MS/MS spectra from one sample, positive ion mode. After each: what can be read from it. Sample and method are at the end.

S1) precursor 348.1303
* 72.0808 ... 3
* 74.0603 ... 3
* 84.0445 ... 2
* 84.0809 ... 6 "C5H10N+"
* 86.0968 ... 12 "C5H12N+"
* 101.0711 ... 2
* 104.1075 ... 7
* 123.0435 ... 4 "C7H7O2+"
* 146.9817 ... 2
* 151.0386 ... 2
* 173.1291 ... 4
* 176.0824 ... 18 "C9H10N3O+ (loss of C6H8N2O4)"
* 187.1443 ... 15
* 188.0819 ... 16 "C10H10N3O+ (loss of C5H8N2O4)"
* 189.0074 ... 2
* 203.0934 ... 19 "C10H11N4O+ (loss of C5H7NO4)"
* 214.0621 ... 16 "C11H8N3O2+ (loss of C4H10N2O3)"
* 215.1391 ... 5
* 216.0888 ... 68 "C10H10N5O+ (loss of C5H8O4)"
* 231.0869 ... 7 "C11H11N4O2+ (loss of C4H7NO3)"
* 259.0828 ... 12 "C12H11N4O3+ (loss of C3H7NO2)"
* 277.0931 ... 9 "C12H13N4O4+ (loss of C3H5NO)"
* 289.0812 ... 2
* 303.1087 ... 51 "C14H15N4O4+ (loss of CH3NO)"
* 303.1433 ... 2
* 304.1103 ... 2
* 330.1574 ... 2
* 348.1303 ... 100 "C15H18N5O5+ (precursor)"
Best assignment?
[M+H]+ of C15H17N5O5; probably Kinetin Riboside, OCC1OC(n2cnc3c(NCc4ccco4)ncnc32)C(O)C1O or a near isomer. Elutes at 26 s.
Chance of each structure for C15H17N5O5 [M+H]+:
- Kinetin Riboside, OCC1OC(n2cnc3c(NCc4ccco4)ncnc32)C(O)C1O, p=29%
- none of these, p=71%

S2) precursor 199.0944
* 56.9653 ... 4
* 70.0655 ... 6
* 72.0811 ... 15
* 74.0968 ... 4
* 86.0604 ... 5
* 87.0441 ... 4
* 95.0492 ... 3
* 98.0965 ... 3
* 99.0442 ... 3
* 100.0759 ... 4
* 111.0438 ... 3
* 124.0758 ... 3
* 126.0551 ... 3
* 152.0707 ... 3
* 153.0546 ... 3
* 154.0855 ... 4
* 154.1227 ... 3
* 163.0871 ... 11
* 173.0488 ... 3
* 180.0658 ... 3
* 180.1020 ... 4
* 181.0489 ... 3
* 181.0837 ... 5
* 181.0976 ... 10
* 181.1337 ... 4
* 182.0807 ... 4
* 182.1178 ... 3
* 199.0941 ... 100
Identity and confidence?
Precursor loses H2O to 181.0837. Small ions: 153.0546 C8H9O3+, 152.0707 C8H10NO2+, 126.0551 C6H8NO2+, 124.0758 C7H10NO+, 87.0441 C4H7O2+, 70.0655 C4H8N+. Often a marker: 70.0655 (proline immonium); isomers are possible. Elutes at 26 s.

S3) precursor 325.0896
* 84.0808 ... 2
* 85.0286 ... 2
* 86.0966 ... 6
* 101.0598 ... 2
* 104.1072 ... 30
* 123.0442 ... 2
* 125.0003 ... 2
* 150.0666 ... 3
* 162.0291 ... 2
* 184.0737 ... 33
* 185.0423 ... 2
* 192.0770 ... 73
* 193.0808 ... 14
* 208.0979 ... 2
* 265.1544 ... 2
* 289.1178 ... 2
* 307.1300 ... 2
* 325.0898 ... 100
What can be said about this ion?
Small ions: 104.1072 C5H14NO+, 86.0966 C5H12N+. Often a marker: 104.1072 (choline); isomers are possible. Elutes at 26 s.

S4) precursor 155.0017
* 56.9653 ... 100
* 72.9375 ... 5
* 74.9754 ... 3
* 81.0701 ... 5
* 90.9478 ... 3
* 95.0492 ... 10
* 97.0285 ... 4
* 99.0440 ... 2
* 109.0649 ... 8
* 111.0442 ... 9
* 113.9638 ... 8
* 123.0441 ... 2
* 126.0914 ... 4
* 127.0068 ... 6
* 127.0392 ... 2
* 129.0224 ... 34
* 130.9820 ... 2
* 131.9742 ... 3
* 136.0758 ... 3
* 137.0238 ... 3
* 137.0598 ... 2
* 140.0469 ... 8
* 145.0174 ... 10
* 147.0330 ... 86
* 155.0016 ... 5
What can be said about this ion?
Reads as calcium adduct ion (CaC5H7O3+). Elutes at 27 s.

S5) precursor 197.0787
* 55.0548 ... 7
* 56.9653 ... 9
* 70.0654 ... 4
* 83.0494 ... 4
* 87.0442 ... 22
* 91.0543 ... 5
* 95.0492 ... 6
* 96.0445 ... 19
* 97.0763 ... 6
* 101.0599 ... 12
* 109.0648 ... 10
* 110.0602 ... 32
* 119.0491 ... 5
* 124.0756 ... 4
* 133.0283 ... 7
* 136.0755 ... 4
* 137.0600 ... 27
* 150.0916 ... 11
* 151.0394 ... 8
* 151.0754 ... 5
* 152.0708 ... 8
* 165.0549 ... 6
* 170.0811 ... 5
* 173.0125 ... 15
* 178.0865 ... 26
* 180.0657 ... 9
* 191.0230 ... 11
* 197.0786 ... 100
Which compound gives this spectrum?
Small ions: 152.0708 C8H10NO2+, 124.0756 C7H10NO+, 101.0599 C5H9O2+, 87.0442 C4H7O2+, 83.0494 C5H7O+, 55.0548 C4H7+. Elutes at 27 s.

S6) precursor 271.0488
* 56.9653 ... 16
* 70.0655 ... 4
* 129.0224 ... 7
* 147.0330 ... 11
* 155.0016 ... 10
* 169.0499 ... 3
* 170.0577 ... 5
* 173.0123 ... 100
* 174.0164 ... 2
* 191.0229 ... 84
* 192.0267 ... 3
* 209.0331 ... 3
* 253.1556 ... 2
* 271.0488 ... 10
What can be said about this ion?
Likely metal adduct ion. Elutes at 27 s.

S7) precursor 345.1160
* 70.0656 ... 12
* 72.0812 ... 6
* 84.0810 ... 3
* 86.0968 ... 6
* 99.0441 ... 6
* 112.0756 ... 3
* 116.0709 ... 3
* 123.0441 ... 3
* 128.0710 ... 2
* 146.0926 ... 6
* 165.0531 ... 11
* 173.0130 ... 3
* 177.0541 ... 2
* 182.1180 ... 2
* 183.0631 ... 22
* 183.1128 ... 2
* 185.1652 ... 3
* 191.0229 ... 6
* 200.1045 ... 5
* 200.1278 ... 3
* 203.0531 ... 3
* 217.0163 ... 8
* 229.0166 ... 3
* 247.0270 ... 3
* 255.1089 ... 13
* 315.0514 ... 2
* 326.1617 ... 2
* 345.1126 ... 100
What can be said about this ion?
Precursor loses C6H10O5 to 183.0631, C6H12O6 to 165.0531. Small ions: 146.0926 C5H12N3O2+, 128.0710 C6H10NO2+, 123.0441 C7H7O2+, 116.0709 C5H10NO2+, 112.0756 C6H10NO+, 99.0441 C5H7O2+, 86.0968 C5H12N+, 84.0810 C5H10N+, 72.0812 C4H10N+, 70.0656 C4H8N+. Often a marker: 86.0968 (leucine or isoleucine immonium), 70.0656 (proline immonium); isomers are possible. Elutes at 28 s.

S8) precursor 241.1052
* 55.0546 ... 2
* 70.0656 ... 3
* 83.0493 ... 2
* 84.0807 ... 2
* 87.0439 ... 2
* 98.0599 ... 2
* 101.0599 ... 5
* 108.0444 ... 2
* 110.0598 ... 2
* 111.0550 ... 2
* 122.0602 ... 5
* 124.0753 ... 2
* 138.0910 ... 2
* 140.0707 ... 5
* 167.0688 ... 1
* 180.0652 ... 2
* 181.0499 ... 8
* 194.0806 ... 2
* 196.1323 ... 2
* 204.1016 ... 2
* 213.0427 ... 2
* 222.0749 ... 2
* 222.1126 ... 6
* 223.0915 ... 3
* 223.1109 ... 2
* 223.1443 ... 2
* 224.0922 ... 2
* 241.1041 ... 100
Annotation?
Small ions: 122.0602 C7H8NO+, 111.0550 C5H7N2O+, 108.0444 C6H6NO+, 101.0599 C5H9O2+, 98.0599 C5H8NO+, 87.0439 C4H7O2+, 84.0807 C5H10N+, 83.0493 C5H7O+, 70.0656 C4H8N+, 55.0546 C4H7+. Often a marker: 84.0807 (lysine or pipecolate immonium), 70.0656 (proline immonium); isomers are possible. Elutes at 28 s.

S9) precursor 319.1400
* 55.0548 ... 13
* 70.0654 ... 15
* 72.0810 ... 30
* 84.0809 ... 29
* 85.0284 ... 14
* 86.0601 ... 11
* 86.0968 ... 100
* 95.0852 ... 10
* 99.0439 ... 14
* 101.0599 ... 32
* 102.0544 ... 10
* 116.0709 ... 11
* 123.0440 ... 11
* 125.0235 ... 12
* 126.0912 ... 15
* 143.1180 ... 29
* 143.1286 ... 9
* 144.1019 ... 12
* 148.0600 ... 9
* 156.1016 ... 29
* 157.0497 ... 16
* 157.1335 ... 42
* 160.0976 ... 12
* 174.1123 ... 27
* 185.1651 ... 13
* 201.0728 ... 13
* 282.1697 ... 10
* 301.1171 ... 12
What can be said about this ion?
Formula candidates: C15H19N4O4+ 0.55. If right, neutral C15H18N4O4, [M+H]+. Assuming C15H19N4O4+: fragment formulas: 160.0976 C7H14NO3+, 157.0497 C7H9O4+, 156.1016 C8H14NO2+, 148.0600 C5H10NO4+, 144.1019 C7H14NO2+, 143.1180 C7H15N2O+, 126.0912 C7H12NO+, 125.0235 C6H5O3+, 123.0440 C7H7O2+, 116.0709 C5H10NO2+, 102.0544 C4H8NO2+, 101.0599 C5H9O2+, 99.0439 C5H7O2+, 95.0852 C7H11+, 86.0968 C5H12N+, 86.0601 C4H8NO+, 85.0284 C4H5O2+, 84.0809 C5H10N+, 72.0810 C4H10N+, 70.0654 C4H8N+, 55.0548 C4H7+. Elutes at 30 s.

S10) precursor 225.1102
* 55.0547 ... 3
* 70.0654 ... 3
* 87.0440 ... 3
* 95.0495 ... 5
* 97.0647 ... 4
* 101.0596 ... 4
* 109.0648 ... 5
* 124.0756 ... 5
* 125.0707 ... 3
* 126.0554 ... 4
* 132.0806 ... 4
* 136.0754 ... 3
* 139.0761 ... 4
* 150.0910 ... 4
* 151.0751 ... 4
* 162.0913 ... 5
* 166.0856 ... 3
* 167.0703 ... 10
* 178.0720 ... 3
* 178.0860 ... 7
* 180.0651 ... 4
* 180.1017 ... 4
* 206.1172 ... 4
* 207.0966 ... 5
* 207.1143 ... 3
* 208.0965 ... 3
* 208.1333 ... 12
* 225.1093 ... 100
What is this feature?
Small ions: 132.0806 C9H10N+, 109.0648 C7H9O+, 101.0596 C5H9O2+, 97.0647 C6H9O+, 87.0440 C4H7O2+, 70.0654 C4H8N+, 55.0547 C4H7+. Often a marker: 70.0654 (proline immonium); isomers are possible. Elutes at 30 s.

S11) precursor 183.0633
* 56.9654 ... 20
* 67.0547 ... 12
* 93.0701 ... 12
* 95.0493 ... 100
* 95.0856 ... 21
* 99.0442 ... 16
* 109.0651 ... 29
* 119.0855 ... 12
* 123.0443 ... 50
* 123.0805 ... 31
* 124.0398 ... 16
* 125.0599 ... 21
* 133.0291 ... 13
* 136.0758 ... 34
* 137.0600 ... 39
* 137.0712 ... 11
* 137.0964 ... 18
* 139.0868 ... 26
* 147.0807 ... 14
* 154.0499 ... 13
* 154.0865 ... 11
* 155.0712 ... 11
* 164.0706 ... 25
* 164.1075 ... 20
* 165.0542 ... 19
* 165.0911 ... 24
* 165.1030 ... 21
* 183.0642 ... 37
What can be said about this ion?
Precursor loses H2O to 165.0542. Small ions: 154.0499 C7H8NO3+, 137.0712 C7H9N2O+, 124.0398 C6H6NO2+, 123.0805 C8H11O+, 99.0442 C5H7O2+, 95.0856 C7H11+, 67.0547 C5H7+. Elutes at 31 s.

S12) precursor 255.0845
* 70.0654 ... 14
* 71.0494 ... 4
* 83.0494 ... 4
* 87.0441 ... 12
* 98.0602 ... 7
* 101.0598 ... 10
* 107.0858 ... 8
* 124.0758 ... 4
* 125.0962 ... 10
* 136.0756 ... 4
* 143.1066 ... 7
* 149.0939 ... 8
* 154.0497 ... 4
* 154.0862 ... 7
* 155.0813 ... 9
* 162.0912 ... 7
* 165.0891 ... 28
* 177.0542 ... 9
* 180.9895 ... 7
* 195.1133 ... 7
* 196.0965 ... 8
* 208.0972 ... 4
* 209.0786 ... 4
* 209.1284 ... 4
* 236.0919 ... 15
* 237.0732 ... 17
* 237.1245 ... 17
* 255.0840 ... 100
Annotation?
Precursor loses H2O to 237.0732, CH2O2 to 209.0786. Small ions: 143.1066 C8H15O2+, 136.0756 C8H10NO+, 124.0758 C7H10NO+, 101.0598 C5H9O2+, 98.0602 C5H8NO+, 87.0441 C4H7O2+, 83.0494 C5H7O+, 71.0494 C4H7O+, 70.0654 C4H8N+. Often a marker: 70.0654 (proline immonium); isomers are possible. Elutes at 31 s.

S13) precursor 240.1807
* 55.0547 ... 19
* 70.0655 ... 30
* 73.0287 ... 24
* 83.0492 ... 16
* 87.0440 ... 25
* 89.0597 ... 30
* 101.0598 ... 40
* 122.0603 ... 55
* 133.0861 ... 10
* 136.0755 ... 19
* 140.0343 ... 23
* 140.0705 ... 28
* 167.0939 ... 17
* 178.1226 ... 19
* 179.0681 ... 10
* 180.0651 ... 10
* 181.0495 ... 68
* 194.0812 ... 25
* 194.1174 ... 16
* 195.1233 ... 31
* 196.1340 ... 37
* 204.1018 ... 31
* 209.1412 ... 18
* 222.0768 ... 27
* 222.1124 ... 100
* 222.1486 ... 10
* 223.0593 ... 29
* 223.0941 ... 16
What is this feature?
Tentative composition C10H26NO5+. The call may need more than this one scan. Elutes at 31 s.

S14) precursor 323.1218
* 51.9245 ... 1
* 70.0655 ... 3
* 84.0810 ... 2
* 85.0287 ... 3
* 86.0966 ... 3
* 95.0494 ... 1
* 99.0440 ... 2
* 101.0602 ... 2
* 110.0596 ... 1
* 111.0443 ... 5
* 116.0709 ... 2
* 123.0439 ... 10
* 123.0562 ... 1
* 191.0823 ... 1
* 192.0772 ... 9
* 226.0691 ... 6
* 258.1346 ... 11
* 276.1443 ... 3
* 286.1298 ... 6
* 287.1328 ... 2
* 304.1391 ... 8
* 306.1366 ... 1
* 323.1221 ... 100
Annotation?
Small ions: 123.0439 C7H7O2+, 116.0709 C5H10NO2+, 111.0443 C6H7O2+, 101.0602 C5H9O2+, 99.0440 C5H7O2+, 95.0494 C6H7O+, 86.0966 C5H12N+, 85.0287 C4H5O2+, 84.0810 C5H10N+, 70.0655 C4H8N+. Often a marker: 86.0966 (leucine or isoleucine immonium), 84.0810 (lysine or pipecolate immonium), 70.0655 (proline immonium); isomers are possible. Elutes at 31 s.

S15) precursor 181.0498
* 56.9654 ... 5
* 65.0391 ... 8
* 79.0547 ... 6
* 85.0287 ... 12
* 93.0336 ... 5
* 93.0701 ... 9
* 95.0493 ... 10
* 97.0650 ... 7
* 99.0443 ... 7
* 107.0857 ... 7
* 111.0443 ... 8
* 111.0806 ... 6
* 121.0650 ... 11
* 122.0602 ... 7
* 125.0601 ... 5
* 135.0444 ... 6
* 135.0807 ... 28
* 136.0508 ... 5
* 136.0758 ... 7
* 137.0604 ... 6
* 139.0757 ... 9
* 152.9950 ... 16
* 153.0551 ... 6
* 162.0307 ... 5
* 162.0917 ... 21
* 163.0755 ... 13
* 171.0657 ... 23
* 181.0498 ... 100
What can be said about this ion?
Ion formula C9H9O4+; adduct and structure open. Elutes at 32 s.

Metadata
Organism or sample type: Homo sapiens
Acquired on: Q Exactive
Sample: extract: 90% methanol; swab type: S3; material: feces; method: C18 RP-UHPLC Q Exactive positive
Project: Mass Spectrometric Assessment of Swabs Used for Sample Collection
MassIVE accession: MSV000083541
